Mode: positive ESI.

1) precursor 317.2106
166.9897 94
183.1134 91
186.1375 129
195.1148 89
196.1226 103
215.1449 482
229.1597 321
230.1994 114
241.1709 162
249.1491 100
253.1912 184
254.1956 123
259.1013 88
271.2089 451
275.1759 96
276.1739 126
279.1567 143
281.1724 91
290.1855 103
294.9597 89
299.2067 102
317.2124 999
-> Best ion formula, uncertain: C20H29O3+. RT 370 s.

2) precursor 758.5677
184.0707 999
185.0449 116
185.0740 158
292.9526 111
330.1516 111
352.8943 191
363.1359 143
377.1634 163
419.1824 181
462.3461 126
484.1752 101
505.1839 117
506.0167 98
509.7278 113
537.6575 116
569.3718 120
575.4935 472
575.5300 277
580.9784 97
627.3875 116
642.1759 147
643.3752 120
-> The ion is C42H81NO8P+. RT 419 s.

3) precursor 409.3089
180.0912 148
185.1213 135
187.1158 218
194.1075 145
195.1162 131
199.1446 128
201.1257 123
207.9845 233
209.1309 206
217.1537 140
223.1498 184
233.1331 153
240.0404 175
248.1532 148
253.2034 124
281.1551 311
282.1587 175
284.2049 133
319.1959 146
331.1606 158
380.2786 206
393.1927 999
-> Best ion formula, uncertain: C28H41O2+. A better scan would help confirm this. Some main peaks are unassigned, so the spectrum may be mixed. RT 437 s.

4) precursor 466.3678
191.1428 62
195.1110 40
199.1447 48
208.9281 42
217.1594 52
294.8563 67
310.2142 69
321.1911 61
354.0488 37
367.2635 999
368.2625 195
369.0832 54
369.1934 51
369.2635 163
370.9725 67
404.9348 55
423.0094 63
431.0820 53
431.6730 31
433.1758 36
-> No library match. Candidate ion formulas, none certain: C31H48NO2+ (score 0.14, explains 26%). RT 389 s.

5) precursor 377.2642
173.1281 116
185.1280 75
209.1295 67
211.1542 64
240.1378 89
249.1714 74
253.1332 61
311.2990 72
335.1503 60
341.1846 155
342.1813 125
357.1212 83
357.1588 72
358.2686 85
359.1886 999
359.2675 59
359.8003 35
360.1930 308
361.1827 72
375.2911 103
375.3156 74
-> Best ion formula, uncertain: C21H38NaO4+. This ion alone may not settle the call. Some main peaks are unassigned, so the spectrum may be mixed. RT 461 s.

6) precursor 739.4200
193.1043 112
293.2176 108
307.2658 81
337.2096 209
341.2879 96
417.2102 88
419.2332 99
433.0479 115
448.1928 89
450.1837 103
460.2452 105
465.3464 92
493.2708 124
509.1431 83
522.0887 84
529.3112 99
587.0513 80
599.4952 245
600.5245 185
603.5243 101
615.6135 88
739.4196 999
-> Best ion formula, uncertain: C37H64NaO13+. This ion alone may not settle the call. RT 441 s.

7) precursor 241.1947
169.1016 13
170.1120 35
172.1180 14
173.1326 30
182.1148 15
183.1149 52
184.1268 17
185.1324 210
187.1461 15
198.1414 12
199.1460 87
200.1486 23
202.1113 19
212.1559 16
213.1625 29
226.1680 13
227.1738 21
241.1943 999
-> Best ion formula, uncertain: C18H25+. RT 435 s.

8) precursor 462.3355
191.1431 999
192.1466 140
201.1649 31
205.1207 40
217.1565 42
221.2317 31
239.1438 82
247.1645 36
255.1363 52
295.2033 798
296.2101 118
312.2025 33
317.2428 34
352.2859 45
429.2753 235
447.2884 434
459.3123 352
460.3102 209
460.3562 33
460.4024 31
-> Likely formula C31H40O2 ([M+NH4]+, ion C31H44NO2+). RT 491 s.

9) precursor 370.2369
186.1290 136
201.2099 150
210.1196 124
233.2280 121
242.1530 436 C16H20NO+
258.2216 128 C18H28N+
266.9519 102
287.2015 83 C19H27O2+ (loss of C4H5NO)
288.1587 999 C17H22NO3+ (loss of C6H10)
289.1617 182
309.2023 129
310.1089 131
312.3379 82
320.1057 77
346.2289 44
-> Best ion formula, uncertain: C23H32NO3+. Estimated probability 0.81. RT 337 s.

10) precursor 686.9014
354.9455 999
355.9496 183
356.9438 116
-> Reads as inorganic or metal-containing ion. Estimated probability 0.80. RT 439 s.

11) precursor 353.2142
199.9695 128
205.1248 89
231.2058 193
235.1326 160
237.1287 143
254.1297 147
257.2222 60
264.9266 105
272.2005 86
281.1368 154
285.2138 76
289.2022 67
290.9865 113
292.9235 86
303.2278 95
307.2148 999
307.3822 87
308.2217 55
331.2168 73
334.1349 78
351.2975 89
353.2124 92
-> Best ion formula, uncertain: C20H33O3S+. Some main peaks are unassigned, so the spectrum may be mixed. RT 319 s.

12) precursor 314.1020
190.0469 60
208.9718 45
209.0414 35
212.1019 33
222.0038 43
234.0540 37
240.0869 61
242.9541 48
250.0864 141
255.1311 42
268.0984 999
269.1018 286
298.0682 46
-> Best ion formula, uncertain: C17H16NO5+. A better scan would help confirm this. RT 226 s.

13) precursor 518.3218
184.0723 999 C5H15NO4P+
195.0395 78
220.9335 96
225.1450 98
234.9212 93
255.1318 88
256.0880 117
285.1567 127
309.1693 63
319.1960 67
331.1926 93
356.0030 69
370.2118 75
370.8829 87
400.0105 67
426.7751 86
458.8293 75
459.9721 88
464.5117 83
477.0548 101
482.3228 62
515.3541 91
-> Tentatively the lipid LPC 18:3 (C26H48NO7P, [M+H]+). A better scan would help confirm this. Estimated probability 0.53. RT 356 s.

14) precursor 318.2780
184.0298 87
202.1091 91
203.1399 137
209.0286 117
210.0112 75
219.1747 999 C15H23O+ (loss of C6H13N)
219.2118 106
220.1735 353
257.2242 69
259.1655 150
269.1214 127
302.0899 91
-> The ion is C21H36NO+. A better scan would help confirm this. Estimated probability 0.94. RT 342 s.

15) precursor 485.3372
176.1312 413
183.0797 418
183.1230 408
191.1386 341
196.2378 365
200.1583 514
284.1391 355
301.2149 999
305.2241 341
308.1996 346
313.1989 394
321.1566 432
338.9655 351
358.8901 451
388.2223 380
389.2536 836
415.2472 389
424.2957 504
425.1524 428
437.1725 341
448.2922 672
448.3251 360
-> Best ion formula, uncertain: C29H45N2O4+. Some main peaks are unassigned, so the spectrum may be mixed. RT 446 s.

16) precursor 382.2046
175.1129 74
181.0952 73
191.1433 999 C13H19O+
192.1491 141
194.0920 83
200.1353 74
203.0532 78 C12H11OS+
210.0725 79
220.9188 77
234.1435 102 C15H22S+•
237.0376 62
240.9963 93
246.7783 102
297.0296 74
301.1799 73 C19H25O3+ (loss of CH7NOS)
310.1185 98
315.0495 97
316.1811 105
328.2150 79
343.1540 77
379.1854 65
380.1811 104
-> Best ion formula, uncertain: C20H32NO4S+. Estimated probability 0.61. RT 428 s.

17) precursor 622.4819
201.1642 42 C15H21+
247.1754 36
257.2260 301 C19H29+
259.2375 41
285.2191 99
303.2317 999 C20H31O2+
304.2336 159
305.2447 68
311.2954 34
320.2588 50 C20H34NO2+
325.2197 42
-> The ion is C40H64NO4+. A better scan would help confirm this. Estimated probability 0.92. RT 470 s.

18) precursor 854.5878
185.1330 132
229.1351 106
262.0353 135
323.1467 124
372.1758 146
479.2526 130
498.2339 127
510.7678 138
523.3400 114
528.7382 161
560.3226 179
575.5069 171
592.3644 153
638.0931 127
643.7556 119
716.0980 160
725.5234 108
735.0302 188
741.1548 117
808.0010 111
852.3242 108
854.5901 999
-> Best ion formula, uncertain: C45H86NNaO10P+. This ion alone may not settle the call. RT 417 s.

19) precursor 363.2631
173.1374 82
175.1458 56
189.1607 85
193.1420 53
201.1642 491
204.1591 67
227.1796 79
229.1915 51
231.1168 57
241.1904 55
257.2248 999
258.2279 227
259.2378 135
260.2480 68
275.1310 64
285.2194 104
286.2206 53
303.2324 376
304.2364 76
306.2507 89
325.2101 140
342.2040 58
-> Best ion formula, uncertain: C21H35N2O3+. A better scan would help confirm this. RT 470 s.

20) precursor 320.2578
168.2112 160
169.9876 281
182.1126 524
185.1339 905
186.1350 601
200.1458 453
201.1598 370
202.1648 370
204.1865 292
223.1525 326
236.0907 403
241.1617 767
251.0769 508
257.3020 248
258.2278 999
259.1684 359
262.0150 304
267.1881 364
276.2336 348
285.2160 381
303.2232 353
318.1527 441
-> Best ion formula, uncertain: C20H34NO2+. Some main peaks are unassigned, so the spectrum may be mixed. RT 453 s.

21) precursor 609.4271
225.1385 58
259.2523 76
289.2086 53
305.2455 196 C18H34NaO2+
306.2548 87
307.2040 999
308.2072 193
311.2573 63 C19H35O3+
317.1630 47
318.2165 78
325.2188 89
327.1494 47
334.2655 49
343.2217 88
355.1923 58
371.1367 57
456.1953 47
482.0522 53
543.0104 61
571.1976 72
591.8474 68
606.3504 67
-> Best ion formula, uncertain: C40H58NaO3+. This ion alone may not settle the call. Estimated probability 0.86. RT 469 s.

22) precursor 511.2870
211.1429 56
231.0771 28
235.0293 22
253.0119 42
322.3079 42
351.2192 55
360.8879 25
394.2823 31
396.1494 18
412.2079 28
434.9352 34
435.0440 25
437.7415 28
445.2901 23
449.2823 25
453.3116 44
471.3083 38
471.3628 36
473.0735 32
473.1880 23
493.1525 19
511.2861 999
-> Best ion formula, uncertain: C25H44NaO9+. This ion alone may not settle the call. RT 375 s.

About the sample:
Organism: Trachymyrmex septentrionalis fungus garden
Acquired on: maXis
Method: C18 reversed phase, ESI, maXis Q-TOF
Material: fungus garden
Extract: dichloromethane/methanol
Data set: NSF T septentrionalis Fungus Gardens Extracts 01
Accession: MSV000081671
